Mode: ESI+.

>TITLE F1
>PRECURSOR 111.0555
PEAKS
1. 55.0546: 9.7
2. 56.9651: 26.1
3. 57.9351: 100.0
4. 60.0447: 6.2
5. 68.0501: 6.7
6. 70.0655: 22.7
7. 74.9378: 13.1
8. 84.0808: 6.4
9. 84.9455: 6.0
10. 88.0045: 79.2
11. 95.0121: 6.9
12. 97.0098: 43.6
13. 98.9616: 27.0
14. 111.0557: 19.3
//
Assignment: Ion formula probably C5H7N2O+. This spectrum alone may not be enough to confirm it. Much of the strong signal is not assigned to this ion. Retention time: 566 s.

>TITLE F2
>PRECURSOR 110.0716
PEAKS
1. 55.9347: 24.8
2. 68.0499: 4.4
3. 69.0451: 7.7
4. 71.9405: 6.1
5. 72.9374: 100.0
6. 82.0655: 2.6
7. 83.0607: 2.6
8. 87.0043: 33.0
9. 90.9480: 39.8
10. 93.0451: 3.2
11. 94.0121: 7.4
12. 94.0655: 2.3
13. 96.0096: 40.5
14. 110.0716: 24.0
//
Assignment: Composition C5H8N3+; not identified further. May be an in-source fragment. Much of the strong signal is not assigned to this ion. Retention time: 813 s.

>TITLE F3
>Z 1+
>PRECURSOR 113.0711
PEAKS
1. 54.0341: 96.1 C3H4N+ (C2H5NO lost)
2. 58.0655: 13.4 C3H8N+ (C2HNO lost)
3. 61.9282: 23.7
4. 68.0499: 20.1 C4H6N+ (CH3NO lost)
5. 70.0292: 40.6 C3H4NO+ (C2H5N lost)
6. 70.0654: 40.5 C4H8N+ (HNCO lost)
7. 71.9406: 16.8
8. 72.0810: 14.2
9. 81.0450: 40.0 C4H5N2+ (CH4O lost)
10. 83.0606: 100.0 C4H7N2+ (CH2O lost)
11. 90.0010: 16.6
12. 96.0081: 25.2
13. 96.0811: 35.9
14. 113.0713: 44.8 C5H9N2O+ precursor
//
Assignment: C5H9N2O+; most likely C5H8N2O as [M+H]+. No structure assigned. Estimated probability 0.87. Retention time: 871 s.

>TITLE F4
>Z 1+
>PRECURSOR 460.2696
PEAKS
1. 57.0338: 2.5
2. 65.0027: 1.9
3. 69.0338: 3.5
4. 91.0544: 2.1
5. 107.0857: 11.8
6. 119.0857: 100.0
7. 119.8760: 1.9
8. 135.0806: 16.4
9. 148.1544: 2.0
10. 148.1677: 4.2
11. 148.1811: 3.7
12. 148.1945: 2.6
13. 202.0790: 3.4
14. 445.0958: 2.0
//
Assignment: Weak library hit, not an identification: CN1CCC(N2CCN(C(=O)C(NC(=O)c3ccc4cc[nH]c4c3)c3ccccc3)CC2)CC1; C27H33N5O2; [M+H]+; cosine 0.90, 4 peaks. Tentative formulas, best first: C26H38NO6+, score 0.82. Assuming C26H38NO6+: fragments: 135.0806 C9H11O+, 119.0857 C9H11+, 107.0857 C8H11+. Retention time: 765 s.

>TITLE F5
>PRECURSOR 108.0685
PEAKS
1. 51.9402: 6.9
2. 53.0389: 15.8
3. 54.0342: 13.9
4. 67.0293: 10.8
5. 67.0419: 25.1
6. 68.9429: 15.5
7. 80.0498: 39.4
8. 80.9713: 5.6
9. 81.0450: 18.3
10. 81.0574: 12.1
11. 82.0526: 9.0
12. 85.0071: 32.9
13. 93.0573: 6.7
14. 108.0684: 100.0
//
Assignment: Losses from the precursor: HCN to 81.0574. Small ions: 81.0450 C4H5N2+, 80.0498 C5H6N+, 67.0293 C3H3N2+, 54.0342 C3H4N+, 53.0389 C4H5+. Retention time: 806 s.

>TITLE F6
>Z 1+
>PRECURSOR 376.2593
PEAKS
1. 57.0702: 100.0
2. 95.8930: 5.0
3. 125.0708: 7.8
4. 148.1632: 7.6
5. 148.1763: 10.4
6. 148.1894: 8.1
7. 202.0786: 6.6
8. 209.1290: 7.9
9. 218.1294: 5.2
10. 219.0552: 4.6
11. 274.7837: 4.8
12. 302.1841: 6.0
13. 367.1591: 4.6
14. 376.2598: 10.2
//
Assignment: Tentative formulas, best first: C21H34N3O3+, score 0.29. Small ions: 125.0708 C6H9N2O+, 57.0702 C4H9+. Retention time: 795 s.

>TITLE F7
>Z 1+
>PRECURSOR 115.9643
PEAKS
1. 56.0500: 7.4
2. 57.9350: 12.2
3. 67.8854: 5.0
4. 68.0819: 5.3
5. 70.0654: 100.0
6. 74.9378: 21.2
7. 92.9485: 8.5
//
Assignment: No confident match or formula. Retention time: 577 s.

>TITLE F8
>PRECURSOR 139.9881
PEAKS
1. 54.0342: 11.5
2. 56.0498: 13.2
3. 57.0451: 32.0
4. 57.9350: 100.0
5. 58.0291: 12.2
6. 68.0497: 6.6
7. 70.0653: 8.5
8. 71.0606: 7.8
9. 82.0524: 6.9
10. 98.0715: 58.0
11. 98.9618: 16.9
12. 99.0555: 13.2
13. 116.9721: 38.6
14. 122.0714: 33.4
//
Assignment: Reads as inorganic or metal-containing ion. This scan alone may not settle the call. Estimated probability 0.78. Retention time: 780 s.

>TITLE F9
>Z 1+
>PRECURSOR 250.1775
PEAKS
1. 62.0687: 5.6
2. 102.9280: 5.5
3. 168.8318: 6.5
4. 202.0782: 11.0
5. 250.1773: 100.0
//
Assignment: Composition C13H25NNaO2+; not identified further. This ion alone may not settle the call. Retention time: 679 s.

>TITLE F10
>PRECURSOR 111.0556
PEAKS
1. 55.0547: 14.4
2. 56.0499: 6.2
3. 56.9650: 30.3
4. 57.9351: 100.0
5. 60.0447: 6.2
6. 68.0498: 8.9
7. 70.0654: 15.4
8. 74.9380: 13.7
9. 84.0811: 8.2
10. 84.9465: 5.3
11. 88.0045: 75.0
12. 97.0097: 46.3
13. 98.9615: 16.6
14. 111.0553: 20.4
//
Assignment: Ion formula probably C5H7N2O+. This spectrum alone may not be enough to confirm it. Much of the strong signal is not assigned to this ion. Retention time: 522 s.

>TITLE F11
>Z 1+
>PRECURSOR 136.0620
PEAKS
1. 53.9394: 8.9
2. 91.0545: 16.4
3. 91.9197: 5.6
4. 92.0243: 15.3 C4H2N3+ (CH4N2 lost)
5. 94.0402: 9.3 C4H4N3+ (CH2N2 lost)
6. 95.0607: 5.7
7. 109.0107: 8.8
8. 119.0357: 32.4 C5H3N4+ (NH3 lost)
9. 136.0618: 100.0 C5H6N5+ precursor
//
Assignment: Composition C5H6N5+; not identified further. Likely class: Imidazopyrimidines. This scan alone may not settle the call. Estimated probability 0.98. Retention time: 734 s.

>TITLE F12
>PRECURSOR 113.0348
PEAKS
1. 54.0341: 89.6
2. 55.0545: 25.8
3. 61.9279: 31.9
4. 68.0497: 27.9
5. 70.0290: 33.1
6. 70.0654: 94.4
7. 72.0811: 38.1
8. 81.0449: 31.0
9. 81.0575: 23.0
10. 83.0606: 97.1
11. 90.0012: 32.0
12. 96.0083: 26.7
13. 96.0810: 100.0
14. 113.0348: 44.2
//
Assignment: Ion formula probably C4H5N2O2+. This spectrum alone may not be enough to confirm it. Much of the strong signal is not assigned to this ion. Retention time: 877 s.

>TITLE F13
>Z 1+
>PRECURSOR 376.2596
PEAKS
1. 57.0702: 100.0 C4H9+
2. 91.9414: 2.6
3. 106.1139: 2.8
4. 125.0711: 3.6
5. 126.0551: 6.0 C6H8NO2+
6. 138.0543: 2.7
7. 202.0782: 5.8
8. 209.1288: 11.5 C11H17N2O2+
9. 210.1143: 2.9
10. 218.1282: 4.6
11. 302.1845: 3.9
12. 376.2591: 10.2 C21H34N3O3+ precursor
//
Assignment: Tentatively CC(C)(C)C(=O)Nc1cc(NC(=O)C(C)(C)C)cc(NC(=O)C(C)(C)C)c1 or a related isomer (C21H33N3O3, [M+H]+). Estimated probability 0.50. Retention time: 727 s.
Possible structures for C21H33N3O3 [M+H]+ (probability): CC(C)(C)C(=O)Nc1cc(NC(=O)C(C)(C)C)cc(NC(=O)C(C)(C)C)c1 38%; CC(C)CC(=O)Nc1cc(NC(=O)C(C)(C)C)cc(NC(=O)C(C)(C)C)c1 7%; CC(C)(C)C(=O)Nc1cccc(NC(=O)C(C)(C)C)c1NC(=O)C(C)(C)C 3%; CC(C)(C)C(=O)Nc1ccc(NC(=O)C(C)(C)C)c(NC(=O)C(C)(C)C)c1 3%; none of these 49%

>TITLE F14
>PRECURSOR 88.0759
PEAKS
1. 53.0389: 23.2 C4H5+ (H2O + NH3 lost)
2. 70.0654: 100.0 C4H8N+ (H2O lost)
3. 71.0495: 10.2 C4H7O+ (NH3 lost)
4. 71.0687: 5.5
5. 88.0759: 42.9 C4H10NO+ precursor
//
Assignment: C4H10NO+; most likely C4H9NO as [M+H]+. No structure assigned. Estimated probability 0.84. Retention time: 804 s.
Possible structures for C4H9NO [M+H]+ (probability): 3-aminobut-3-en-2-ol, C=C(N)C(C)O 8%; 2-(methylideneamino)propan-1-ol, C=NC(C)CO 3%; none of these 89%

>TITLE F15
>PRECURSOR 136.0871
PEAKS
1. 54.0341: 26.0 C3H4N+ (C4H6N2 lost)
2. 65.0388: 12.1 C5H5+ (C2H5N3 lost)
3. 67.0295: 26.2 C3H3N2+ (C4H7N lost)
4. 68.0498: 33.0 C4H6N+ (C3H4N2 lost)
5. 81.0454: 12.2 C4H5N2+ (C3H5N lost)
6. 91.0545: 32.5
7. 92.0246: 35.9 C4H2N3+ (C3H8 lost)
8. 94.0397: 14.8 C4H4N3+ (C3H6 lost)
9. 94.0659: 16.8 C6H8N+ (CH2N2 lost)
10. 95.0607: 66.7 C5H7N2+ (C2H3N lost)
11. 96.0684: 41.0
12. 109.0765: 48.9 C6H9N2+ (HCN lost)
13. 119.0353: 71.5
14. 136.0870: 100.0 C7H10N3+ precursor
//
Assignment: Composition C7H10N3+; not identified further. Estimated probability 1.00. Retention time: 785 s.

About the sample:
Mass spectrometer: Orbitrap Fusion Lumos
Study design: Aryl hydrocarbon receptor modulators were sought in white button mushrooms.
Preparation in this study: Orbitrap Fusion Lumos LC-MS/MS of authentic standards for comparison with mushroom extract.
Run type: standard
Material: 2-mercaptobenzothiazole
Dataset: Isolation and Identification of Aryl Hydrocarbon Receptor Modulators in White Button Mushrooms (Agaricus bisporus)
